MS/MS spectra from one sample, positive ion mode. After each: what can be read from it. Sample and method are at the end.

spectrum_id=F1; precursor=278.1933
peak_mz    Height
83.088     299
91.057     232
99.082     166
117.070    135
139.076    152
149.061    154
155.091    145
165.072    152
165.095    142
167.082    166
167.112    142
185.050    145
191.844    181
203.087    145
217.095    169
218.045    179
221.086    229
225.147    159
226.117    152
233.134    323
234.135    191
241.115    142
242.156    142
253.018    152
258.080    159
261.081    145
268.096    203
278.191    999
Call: Ion formula probably C20H24N+. This scan alone may not settle the call. Much of the strong signal is not assigned to this ion. Retention 96 s.

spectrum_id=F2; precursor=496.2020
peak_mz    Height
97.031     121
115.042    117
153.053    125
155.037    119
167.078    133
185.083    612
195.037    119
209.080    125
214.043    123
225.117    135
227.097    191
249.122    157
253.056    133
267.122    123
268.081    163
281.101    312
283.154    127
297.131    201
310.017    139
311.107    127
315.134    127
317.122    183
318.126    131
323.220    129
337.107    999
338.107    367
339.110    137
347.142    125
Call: Ion formula probably C20H34NO13+. This scan alone may not settle the call. Retention 96 s.
Peak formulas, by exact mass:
  m/z 283.154 C15H23O5+
  m/z 253.056 C8H13O9+
  m/z 185.083 C9H13O4+
  m/z 155.037 C7H7O4+
  m/z 97.031 C5H5O2+

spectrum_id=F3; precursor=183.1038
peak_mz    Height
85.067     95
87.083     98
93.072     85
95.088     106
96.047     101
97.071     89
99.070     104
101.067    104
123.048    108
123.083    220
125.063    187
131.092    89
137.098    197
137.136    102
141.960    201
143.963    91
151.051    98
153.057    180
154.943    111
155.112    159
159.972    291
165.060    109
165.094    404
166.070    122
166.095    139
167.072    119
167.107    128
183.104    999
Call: Ion formula probably C10H15O3+. Retention 97 s.

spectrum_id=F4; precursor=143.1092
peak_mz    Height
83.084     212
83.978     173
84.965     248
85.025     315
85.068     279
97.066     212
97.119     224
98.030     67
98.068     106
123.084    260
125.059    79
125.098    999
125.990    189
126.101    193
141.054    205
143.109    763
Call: The ion is C8H15O2+. This scan alone may not settle the call. Much of the strong signal is not assigned to this ion. Retention 97 s.

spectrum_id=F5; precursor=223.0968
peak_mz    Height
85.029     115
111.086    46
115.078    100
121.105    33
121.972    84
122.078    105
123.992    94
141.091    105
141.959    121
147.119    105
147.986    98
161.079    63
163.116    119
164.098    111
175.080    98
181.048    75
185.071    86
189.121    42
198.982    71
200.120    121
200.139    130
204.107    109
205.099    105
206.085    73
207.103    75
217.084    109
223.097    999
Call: Ion formula probably C12H15O4+. This scan alone may not settle the call. Retention 98 s.

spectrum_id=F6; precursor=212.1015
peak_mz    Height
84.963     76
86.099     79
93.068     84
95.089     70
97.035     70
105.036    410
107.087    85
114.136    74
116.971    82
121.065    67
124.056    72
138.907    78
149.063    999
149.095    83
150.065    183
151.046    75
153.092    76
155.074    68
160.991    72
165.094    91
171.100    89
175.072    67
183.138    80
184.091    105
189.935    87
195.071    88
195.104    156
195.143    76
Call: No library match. No formula scored well. Small ions: 86.099 C5H12N+. Retention 98 s.

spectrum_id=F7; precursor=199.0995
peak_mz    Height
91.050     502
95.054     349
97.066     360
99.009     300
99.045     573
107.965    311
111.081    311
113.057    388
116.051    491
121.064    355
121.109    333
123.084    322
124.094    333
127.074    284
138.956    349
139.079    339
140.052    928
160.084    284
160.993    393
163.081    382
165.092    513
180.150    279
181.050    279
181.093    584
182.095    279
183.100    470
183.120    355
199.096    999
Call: The ion is C10H15O4+. This scan alone may not settle the call. Much of the strong signal is not assigned to this ion. Retention 98 s.

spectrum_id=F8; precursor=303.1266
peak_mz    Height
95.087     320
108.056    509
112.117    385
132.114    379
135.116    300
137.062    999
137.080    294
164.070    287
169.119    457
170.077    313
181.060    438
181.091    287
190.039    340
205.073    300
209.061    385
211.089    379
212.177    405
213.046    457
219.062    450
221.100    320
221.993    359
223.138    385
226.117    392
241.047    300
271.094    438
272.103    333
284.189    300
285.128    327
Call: Ion formula probably C17H19O5+. This scan alone may not settle the call. Much of the strong signal is not assigned to this ion. Retention 99 s.

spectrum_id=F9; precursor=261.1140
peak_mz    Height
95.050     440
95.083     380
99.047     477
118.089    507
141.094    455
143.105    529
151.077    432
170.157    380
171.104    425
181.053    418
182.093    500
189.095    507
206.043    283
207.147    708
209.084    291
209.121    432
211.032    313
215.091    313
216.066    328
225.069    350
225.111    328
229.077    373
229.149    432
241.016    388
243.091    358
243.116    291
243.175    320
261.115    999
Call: Ion formula probably C13H18NaO4+. This ion alone may not settle the call. Much of the strong signal is not assigned to this ion. Retention 100 s.

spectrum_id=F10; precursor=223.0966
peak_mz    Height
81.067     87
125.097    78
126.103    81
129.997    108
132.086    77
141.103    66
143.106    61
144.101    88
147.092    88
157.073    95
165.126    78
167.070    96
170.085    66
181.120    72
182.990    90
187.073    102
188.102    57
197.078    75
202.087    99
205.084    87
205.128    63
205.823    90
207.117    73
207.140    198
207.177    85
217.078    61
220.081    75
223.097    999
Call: Ion formula probably C12H15O4+. This scan alone may not settle the call. Retention 101 s.

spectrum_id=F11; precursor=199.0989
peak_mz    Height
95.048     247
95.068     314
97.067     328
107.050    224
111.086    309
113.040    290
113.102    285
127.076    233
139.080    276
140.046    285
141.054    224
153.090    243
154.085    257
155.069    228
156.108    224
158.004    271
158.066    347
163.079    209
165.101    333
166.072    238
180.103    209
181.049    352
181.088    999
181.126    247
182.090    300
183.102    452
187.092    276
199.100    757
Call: Ion formula probably C10H15O4+. Retention 101 s.

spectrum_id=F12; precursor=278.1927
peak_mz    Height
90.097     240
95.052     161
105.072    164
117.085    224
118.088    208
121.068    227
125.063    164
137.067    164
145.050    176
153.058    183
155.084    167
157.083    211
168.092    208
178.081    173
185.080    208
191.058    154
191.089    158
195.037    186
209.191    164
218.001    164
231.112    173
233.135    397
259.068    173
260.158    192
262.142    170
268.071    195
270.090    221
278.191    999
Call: Ion formula probably C20H24N+. Much of the strong signal is not assigned to this ion. Retention 101 s.

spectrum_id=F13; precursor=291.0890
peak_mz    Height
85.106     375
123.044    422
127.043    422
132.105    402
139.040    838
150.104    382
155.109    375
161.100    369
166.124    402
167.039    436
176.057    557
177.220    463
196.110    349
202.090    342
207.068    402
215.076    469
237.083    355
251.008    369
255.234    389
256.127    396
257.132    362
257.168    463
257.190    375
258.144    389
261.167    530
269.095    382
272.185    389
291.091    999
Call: Ion formula probably C15H15O6+. This scan alone may not settle the call. Much of the strong signal is not assigned to this ion. Retention 102 s.

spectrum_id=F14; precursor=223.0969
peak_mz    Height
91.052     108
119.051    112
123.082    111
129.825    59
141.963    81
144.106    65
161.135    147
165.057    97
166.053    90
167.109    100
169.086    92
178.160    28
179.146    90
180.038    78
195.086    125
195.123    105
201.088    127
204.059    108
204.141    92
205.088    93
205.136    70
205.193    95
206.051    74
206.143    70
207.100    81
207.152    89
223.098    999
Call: Ion formula probably C12H15O4+. This scan alone may not settle the call. Retention 102 s.

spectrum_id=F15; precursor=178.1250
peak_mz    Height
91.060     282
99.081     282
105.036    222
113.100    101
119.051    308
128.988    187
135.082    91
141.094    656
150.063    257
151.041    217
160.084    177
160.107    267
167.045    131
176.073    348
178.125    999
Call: Ion formula probably C11H16NO+. This scan alone may not settle the call. Much of the strong signal is not assigned to this ion. Retention 103 s.

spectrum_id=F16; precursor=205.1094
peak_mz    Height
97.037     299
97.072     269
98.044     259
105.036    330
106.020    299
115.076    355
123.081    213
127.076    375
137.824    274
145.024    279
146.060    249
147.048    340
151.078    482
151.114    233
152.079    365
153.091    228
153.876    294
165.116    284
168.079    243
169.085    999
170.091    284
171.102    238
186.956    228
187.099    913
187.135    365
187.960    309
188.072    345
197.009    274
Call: Ion formula probably C9H17O5+. This scan alone may not settle the call. Much of the strong signal is not assigned to this ion. Retention 103 s.

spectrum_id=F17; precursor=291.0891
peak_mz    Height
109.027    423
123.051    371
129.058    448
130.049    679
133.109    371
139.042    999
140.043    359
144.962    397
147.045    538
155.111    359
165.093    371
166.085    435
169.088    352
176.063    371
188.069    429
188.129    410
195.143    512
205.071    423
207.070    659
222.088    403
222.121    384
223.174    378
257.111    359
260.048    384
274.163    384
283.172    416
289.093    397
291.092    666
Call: The ion is C15H15O6+. This scan alone may not settle the call. Much of the strong signal is not assigned to this ion. Retention 104 s.

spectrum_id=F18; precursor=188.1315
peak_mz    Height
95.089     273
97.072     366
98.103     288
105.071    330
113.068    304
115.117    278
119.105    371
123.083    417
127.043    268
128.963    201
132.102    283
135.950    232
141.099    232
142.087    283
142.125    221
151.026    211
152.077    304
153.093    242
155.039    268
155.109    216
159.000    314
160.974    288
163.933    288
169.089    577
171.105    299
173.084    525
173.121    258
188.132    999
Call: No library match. No formula scored well. Precursor loses NH3 to 171.105, CH2O2 to 142.125. Retention 104 s.

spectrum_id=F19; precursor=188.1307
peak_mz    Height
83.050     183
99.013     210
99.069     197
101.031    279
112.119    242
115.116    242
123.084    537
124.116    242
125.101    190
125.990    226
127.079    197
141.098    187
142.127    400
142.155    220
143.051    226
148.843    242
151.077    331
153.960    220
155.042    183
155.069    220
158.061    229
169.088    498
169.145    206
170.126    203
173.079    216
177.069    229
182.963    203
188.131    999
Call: The ion is C9H18NO3+. This scan alone may not settle the call. Much of the strong signal is not assigned to this ion. Retention 105 s.

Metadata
Organism or sample type: Homo sapiens
Instrument: maXis
Preparation in this study: Swab samples, reversed-phase C18 column, positive ion mode LC-MS on a maXis qTOF instrument.
Study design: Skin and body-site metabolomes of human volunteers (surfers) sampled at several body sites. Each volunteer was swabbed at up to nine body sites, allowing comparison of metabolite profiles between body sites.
Material: swab, ear
Method: C18 column, positive mode, maXis
Study: Surferbiome Morocco
